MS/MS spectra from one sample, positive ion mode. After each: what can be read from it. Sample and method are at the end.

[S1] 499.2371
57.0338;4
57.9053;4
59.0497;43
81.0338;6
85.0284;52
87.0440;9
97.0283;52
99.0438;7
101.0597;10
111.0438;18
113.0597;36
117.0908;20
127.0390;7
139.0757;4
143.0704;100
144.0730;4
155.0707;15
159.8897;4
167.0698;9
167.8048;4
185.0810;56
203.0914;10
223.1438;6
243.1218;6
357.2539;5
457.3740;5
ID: Ion C21H39O13+, likely [M+H]+ of C21H38O13; structure open. This scan alone may not settle the call. Estimated probability 0.77. Retention 77 s.
Peaks:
m/z 243.1218 C12H19O5+
m/z 203.0914 C9H15O5+
m/z 185.0810 C9H13O4+
m/z 167.0698 C9H11O3+
m/z 155.0707 C8H11O3+
m/z 143.0704 C7H11O3+
m/z 127.0390 C6H7O3+
m/z 117.0908 C6H13O2+
m/z 113.0597 C6H9O2+
m/z 111.0438 C6H7O2+
m/z 101.0597 C5H9O2+
m/z 99.0438 C5H7O2+
m/z 97.0283 C5H5O2+
m/z 87.0440 C4H7O2+
m/z 85.0284 C4H5O2+
m/z 81.0338 C5H5O+
m/z 59.0497 C3H7O+
m/z 57.0338 C3H5O+

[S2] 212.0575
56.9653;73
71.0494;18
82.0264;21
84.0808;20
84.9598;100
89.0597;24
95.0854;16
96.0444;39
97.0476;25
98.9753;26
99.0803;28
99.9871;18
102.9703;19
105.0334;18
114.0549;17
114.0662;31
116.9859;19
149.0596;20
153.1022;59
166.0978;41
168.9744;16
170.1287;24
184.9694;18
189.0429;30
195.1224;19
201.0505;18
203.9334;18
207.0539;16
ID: Fragments with one fitting formula: 96.0444 C5H6NO+, 95.0854 C7H11+, 89.0597 C4H9O2+, 84.0808 C5H10N+, 71.0494 C4H7O+. No formula scored well. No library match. Retention 78 s.

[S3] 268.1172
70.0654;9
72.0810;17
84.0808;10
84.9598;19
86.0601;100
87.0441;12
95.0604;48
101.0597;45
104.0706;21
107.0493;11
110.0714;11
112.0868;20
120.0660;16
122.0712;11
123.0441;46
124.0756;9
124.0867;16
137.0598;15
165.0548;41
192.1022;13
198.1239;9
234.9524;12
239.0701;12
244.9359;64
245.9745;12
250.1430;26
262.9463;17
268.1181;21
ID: Fragments with one fitting formula: 124.0867 C6H10N3+, 124.0756 C7H10NO+, 123.0441 C7H7O2+, 122.0712 C6H8N3+, 120.0660 C4H10NO3+, 112.0868 C5H10N3+, 110.0714 C5H8N3+, 107.0493 C7H7O+, 104.0706 C4H10NO2+, 101.0597 C5H9O2+, 95.0604 C5H7N2+, 87.0441 C4H7O2+, 86.0601 C4H8NO+, 84.0808 C5H10N+, 72.0810 C4H10N+, 70.0654 C4H8N+. No formula scored well. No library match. Retention 78 s.

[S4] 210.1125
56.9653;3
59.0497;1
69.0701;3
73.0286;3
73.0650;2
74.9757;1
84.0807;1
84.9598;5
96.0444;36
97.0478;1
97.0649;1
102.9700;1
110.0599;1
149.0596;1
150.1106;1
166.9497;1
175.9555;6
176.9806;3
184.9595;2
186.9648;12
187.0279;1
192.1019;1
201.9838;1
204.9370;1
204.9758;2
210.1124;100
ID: Ion C11H16NO3+, likely [M+H]+ of C11H15NO3; structure open. Estimated probability 0.77. Retention 78 s.
Chance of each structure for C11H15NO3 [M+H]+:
6-(4-oxo-1-pyridinyl)hexanoic acid, O=C(O)CCCCCn1ccc(=O)cc1: 0.24
not listed: 0.76
Peaks:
m/z 210.1124 precursor
m/z 96.0444 C5H6NO+ (C6H10O2 lost)
m/z 73.0650 C4H9O+ (C7H7NO2 lost)
m/z 73.0286 C3H5O2+ (C8H11NO lost)
m/z 69.0701 C5H9+ (C6H7NO3 lost)

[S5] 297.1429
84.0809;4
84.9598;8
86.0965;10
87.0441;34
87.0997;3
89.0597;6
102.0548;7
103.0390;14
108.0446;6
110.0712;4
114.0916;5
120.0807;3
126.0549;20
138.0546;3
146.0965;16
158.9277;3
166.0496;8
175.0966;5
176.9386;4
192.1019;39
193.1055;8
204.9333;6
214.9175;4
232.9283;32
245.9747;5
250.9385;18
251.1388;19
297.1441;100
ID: Fragments with one fitting formula: 146.0965 C10H12N+, 126.0549 C6H8NO2+, 120.0807 C8H10N+, 114.0916 C6H12NO+, 110.0712 C5H8N3+, 108.0446 C6H6NO+, 103.0390 C4H7O3+, 102.0548 C4H8NO2+, 89.0597 C4H9O2+, 87.0441 C4H7O2+, 86.0965 C5H12N+, 84.0809 C5H10N+. No formula scored well. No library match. Retention 79 s.

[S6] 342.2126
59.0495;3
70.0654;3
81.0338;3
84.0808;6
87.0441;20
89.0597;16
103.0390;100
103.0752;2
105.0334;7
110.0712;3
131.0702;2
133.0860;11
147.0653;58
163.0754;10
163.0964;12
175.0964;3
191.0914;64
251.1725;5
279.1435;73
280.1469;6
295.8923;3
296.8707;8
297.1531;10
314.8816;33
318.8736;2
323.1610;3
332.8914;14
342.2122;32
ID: Ion C14H32NO8+, likely [M+NH4]+ of C14H28O8; structure open. Estimated probability 0.90. Retention 79 s.
Chance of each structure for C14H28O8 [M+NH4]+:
CCOC(=O)COCCOCCOCCOCCOCCO: 0.07
CCOC(COCCOCCOCCOCC(=O)O)OCC (in silico): 0.05
not listed: 0.88
Peaks:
m/z 342.2122 precursor
m/z 297.1531 C12H25O8+ (C2H7N lost)
m/z 279.1435 C12H23O7+ (C2H9NO lost)
m/z 163.0964 C7H15O4+ (C7H17NO4 lost)
m/z 163.0754 C10H11O2+ (C4H21NO6 lost)
m/z 147.0653 C6H11O4+ (C8H21NO4 lost)
m/z 105.0334 C7H5O+
m/z 103.0390 C4H7O3+
m/z 89.0597 C4H9O2+
m/z 87.0441 C4H7O2+

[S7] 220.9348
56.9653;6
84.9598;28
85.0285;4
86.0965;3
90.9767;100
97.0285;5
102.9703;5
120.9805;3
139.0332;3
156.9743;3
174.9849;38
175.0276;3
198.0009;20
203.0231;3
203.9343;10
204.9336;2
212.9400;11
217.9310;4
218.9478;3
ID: Reads as inorganic or metal-containing ion. Estimated probability 0.80. Retention 79 s.

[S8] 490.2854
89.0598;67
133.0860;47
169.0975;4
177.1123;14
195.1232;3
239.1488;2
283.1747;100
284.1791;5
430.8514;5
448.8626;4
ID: Tentative composition C20H44NO12+. Another ion of the same compound would help confirm this. Estimated probability 0.68. Retention 80 s.
Peaks:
m/z 283.1747 C12H27O7+
m/z 177.1123 C8H17O4+
m/z 89.0598 C4H9O2+

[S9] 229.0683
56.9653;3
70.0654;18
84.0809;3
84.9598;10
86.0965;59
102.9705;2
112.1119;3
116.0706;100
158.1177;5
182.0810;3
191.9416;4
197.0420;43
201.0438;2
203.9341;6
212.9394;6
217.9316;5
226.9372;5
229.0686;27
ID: Neutral losses: CH4O to 197.0420. Fragments with one fitting formula: 70.0654 C4H8N+. No formula scored well. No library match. Retention 80 s.

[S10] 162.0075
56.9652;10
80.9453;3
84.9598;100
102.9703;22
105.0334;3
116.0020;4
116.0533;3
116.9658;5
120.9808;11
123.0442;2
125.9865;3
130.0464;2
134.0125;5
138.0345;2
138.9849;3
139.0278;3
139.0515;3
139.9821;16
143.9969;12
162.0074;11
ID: Reads as metal adduct ion. Estimated probability 0.64. Retention 81 s.

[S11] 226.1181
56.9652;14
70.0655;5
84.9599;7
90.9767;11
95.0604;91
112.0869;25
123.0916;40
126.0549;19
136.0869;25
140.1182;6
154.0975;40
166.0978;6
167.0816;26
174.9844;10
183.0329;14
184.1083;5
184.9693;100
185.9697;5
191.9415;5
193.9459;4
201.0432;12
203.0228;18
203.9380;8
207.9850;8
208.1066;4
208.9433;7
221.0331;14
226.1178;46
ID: Ion C10H16N3O3+, likely [M+H]+ of C10H15N3O3; structure open. Estimated probability 0.79. Retention 81 s.
Peaks:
m/z 226.1178 precursor
m/z 184.1083 C8H14N3O2+ (C2H2O lost)
m/z 167.0816 C8H11N2O2+ (C2H5NO lost)
m/z 166.0978 C8H12N3O+ (C2H4O2 lost)
m/z 154.0975 C7H12N3O+ (C3H4O2 lost)
m/z 140.1182 C7H14N3+ (C3H2O3 lost)
m/z 136.0869 C7H10N3+ (C3H6O3 lost)
m/z 126.0549 C6H8NO2+ (C4H8N2O lost)
m/z 123.0916 C7H11N2+ (C3H5NO3 lost)
m/z 112.0869 C5H10N3+ (C5H6O3 lost)
m/z 95.0604 C5H7N2+ (C5H9NO3 lost)
m/z 70.0655 C4H8N+ (C6H8N2O3 lost)

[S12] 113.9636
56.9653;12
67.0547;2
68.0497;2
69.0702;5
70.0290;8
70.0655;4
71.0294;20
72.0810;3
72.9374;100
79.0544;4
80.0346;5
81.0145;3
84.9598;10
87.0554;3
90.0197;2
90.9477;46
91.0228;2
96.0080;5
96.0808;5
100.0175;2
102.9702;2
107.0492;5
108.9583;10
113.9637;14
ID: Reads as iron adduct ion (FeC2H4NO+). Estimated probability 0.97. Retention 82 s.

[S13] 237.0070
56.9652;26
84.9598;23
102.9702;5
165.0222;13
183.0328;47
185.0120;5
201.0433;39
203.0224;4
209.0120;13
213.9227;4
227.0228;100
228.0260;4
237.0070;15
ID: Reads as calcium adduct ion (CaC9H9O5+). Estimated probability 0.50. Retention 82 s.

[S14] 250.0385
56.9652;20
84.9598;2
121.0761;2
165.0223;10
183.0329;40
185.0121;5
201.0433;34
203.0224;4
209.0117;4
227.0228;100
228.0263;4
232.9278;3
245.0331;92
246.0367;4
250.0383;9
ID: Reads as metal adduct ion. Estimated probability 0.54. Retention 82 s.

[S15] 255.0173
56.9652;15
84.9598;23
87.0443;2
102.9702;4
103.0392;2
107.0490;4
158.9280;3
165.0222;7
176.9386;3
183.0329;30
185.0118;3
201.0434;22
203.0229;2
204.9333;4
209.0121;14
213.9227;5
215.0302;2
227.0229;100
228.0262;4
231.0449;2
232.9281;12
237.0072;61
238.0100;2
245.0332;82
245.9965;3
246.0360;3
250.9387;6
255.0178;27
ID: Reads as calcium adduct ion (CaC6H14NO5Cl+). Estimated probability 0.63. Retention 83 s.

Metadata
Source: Homo sapiens
MS platform: Q Exactive
Study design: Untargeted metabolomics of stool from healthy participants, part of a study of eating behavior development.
Material: stool
Method: C18 RP-UHPLC, Q Exactive, positive mode
Clinical group: healthy
Extract: ethanol-water (9:1)
Data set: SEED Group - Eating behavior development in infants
